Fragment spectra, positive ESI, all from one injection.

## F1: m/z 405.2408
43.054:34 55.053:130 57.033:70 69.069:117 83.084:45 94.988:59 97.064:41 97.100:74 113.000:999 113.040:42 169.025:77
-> Small ions: 97.100 C7H13+, 69.069 C5H9+, 57.033 C3H5O+, 55.053 C4H7+. tR 4.8 min.

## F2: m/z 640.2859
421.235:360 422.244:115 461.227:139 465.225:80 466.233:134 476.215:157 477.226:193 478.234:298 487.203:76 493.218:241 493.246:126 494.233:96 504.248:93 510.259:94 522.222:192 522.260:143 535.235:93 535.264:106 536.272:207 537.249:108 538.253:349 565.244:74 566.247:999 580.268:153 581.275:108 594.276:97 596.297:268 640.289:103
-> Precursor loses CO2 to 596.297, C6H10O5 to 478.234. tR 5.2 min.

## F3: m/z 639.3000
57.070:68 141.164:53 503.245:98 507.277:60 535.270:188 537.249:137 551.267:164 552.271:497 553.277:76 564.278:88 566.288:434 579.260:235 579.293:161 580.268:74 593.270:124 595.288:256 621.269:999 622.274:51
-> Small ions: 141.164 C10H21+, 57.070 C4H9+. tR 5.5 min.

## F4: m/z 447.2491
43.054:125[C3H7+] 57.069:117[C4H9+] 85.101:115[C6H13+] 93.068:102 95.084:135[C7H11+] 97.099:66 107.965:51 109.100:136[C8H13+] 134.981:788[CH5NaO4P+] 135.145:48 137.033:32 209.017:229[C4H11NaO6P+] 209.222:30 240.236:121 313.187:34 313.274:912[C19H37O3+ (CH4NaO4P lost)] 313.910:30 337.655:32 389.217:38 413.203:28 447.249:999[C20H41NaO7P+ (precursor)]
-> Tentatively CCCCCCCCCCCCCCCC(=O)OCC(O)COP(=O)(O)OC or a related isomer (C20H41O7P, [M+Na]+). Likely class: Glycerophospholipids. Confidence 0.52. tR 6.3 min.
Ranked candidates for C20H41O7P [M+Na]+: CCCCCCCCCCCCCCCC(=O)OCC(O)COP(=O)(O)OC, p=0.33; CCCCCCCCCCCCCCCC(=O)OC(CO)COP(=O)(O)OC (in silico), p=0.05; other, p=0.62

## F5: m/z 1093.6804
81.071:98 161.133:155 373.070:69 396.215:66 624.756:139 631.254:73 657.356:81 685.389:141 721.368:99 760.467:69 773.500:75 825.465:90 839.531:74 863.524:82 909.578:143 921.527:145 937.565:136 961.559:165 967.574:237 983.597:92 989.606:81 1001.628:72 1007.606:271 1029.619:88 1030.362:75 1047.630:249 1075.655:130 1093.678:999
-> Small ions: 161.133 C12H17+, 81.071 C6H9+. tR 6.3 min.

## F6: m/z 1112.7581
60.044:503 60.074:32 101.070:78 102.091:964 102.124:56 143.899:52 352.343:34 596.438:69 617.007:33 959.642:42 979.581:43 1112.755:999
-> Small ions: 101.070 C4H9N2O+, 60.044 C2H6NO+. tR 6.9 min.

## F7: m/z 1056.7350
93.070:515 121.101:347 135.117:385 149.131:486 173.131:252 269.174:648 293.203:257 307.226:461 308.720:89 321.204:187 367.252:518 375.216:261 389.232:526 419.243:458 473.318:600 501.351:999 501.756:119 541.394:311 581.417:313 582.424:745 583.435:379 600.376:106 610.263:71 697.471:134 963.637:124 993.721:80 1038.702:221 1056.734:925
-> Small ions: 135.117 C10H15+, 121.101 C9H13+, 93.070 C7H9+. tR 7.0 min.

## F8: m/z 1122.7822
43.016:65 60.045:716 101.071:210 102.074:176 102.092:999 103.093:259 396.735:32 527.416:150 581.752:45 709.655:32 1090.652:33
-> Small ions: 102.092 C5H12NO+, 101.071 C4H9N2O+, 60.045 C2H6NO+. tR 7.4 min.

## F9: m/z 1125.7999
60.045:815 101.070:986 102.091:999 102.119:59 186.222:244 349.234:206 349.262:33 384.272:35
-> Small ions: 101.070 C4H9N2O+, 60.045 C2H6NO+. tR 7.4 min.

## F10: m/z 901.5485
313.141:60 507.240:54 517.179:60 517.217:127[C29H31N3O6+•] 535.228:66 545.214:132 562.224:67[C35H32NO6+] 573.214:60[C34H29N4O5+] 577.236:48[C35H33N2O6+] 577.775:35 605.242:679[C35H33N4O6+] 605.443:38 606.245:87 621.230:77[C35H33N4O7+] 622.238:114[C35H34N4O7+•] 623.251:999[C35H35N4O7+] 624.251:151 873.557:142
-> Tentatively C=CC1=C(C)C2=NC1=CC1=NC(=C(CC)C1=CO)C=c1[nH]c3c(c1C)C(=O)C(O)(C(=O)OC)C=3C1=NC(=C2)C(C)C1CCC(=O)OCC=C(C)CCCC(C)CCCC(C)CCCC(C)C or a related isomer (C55H72N4O7, [M+H]+). Confidence 0.55. tR 7.4 min.
Ranked candidates for C55H72N4O7 [M+H]+: C=CC1=C(C)C2=NC1=CC1=NC(=C(CC)C1=CO)C=c1[nH]c3c(c1C)C(=O)C(O)(C(=O)OC)C=3C1=NC(=C2)C(C)C1CCC(=O)OCC=C(C)CCCC(C)CCCC(C)CCCC(C)C, p=0.55; other, p=0.45

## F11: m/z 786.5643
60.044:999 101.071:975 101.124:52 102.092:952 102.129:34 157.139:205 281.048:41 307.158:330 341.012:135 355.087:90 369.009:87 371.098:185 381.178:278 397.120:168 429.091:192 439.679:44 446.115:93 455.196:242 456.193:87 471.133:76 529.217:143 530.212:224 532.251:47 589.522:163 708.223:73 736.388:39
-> Ion formula probably C43H81NO9P+. This scan alone may not settle the call. tR 7.8 min.

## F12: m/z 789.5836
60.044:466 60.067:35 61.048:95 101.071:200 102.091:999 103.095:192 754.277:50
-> Small ions: 101.071 C4H9N2O+, 60.044 C2H6NO+. tR 7.9 min.

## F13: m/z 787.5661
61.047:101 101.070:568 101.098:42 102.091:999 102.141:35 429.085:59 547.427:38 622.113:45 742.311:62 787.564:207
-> Tentatively the lipid PS O-37:3 (C43H80NO9P, [M+H]+). The selected precursor is its M+1 isotope peak. Confidence 0.68. tR 8.0 min.

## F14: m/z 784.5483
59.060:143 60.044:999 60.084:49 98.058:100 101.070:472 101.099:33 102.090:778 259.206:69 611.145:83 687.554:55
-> Small ions: 101.070 C4H9N2O+, 60.044 C2H6NO+, 59.060 C2H7N2+. tR 8.0 min.

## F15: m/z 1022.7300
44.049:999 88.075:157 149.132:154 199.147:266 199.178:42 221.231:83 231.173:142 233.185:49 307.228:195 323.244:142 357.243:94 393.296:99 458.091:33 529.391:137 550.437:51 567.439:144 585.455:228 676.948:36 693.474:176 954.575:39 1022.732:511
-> Small ions: 149.132 C11H17+, 88.075 C4H10NO+, 44.049 C2H6N+. tR 8.2 min.

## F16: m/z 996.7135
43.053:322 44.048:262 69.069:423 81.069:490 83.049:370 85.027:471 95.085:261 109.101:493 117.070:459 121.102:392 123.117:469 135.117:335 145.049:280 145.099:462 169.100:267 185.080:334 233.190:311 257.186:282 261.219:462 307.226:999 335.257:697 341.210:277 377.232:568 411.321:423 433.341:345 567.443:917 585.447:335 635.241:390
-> Small ions: 135.117 C10H15+, 123.117 C9H15+, 121.102 C9H13+, 117.070 C9H9+, 109.101 C8H13+, 95.085 C7H11+, 69.069 C5H9+, 43.053 C3H7+. tR 8.2 min.

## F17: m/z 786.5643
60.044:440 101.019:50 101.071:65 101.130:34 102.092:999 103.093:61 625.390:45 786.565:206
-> Ion formula probably C43H81NO9P+. This scan alone may not settle the call. Confidence 0.67. tR 8.3 min.

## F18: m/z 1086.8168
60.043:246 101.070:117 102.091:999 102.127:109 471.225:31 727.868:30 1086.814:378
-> Small ions: 102.127 C6H16N+, 101.070 C4H9N2O+, 60.043 C2H6NO+. tR 8.3 min.

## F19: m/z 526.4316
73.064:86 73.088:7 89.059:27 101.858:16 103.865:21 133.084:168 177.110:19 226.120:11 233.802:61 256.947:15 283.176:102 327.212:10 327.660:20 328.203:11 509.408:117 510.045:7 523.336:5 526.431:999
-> Ion formula probably C27H60NO8+. This scan alone may not settle the call. tR 8.7 min.

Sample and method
Sample origin: Thapsia garganica
Preparation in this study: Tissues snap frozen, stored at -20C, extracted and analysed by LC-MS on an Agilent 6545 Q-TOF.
Data set: Thapsia Chemical Defense
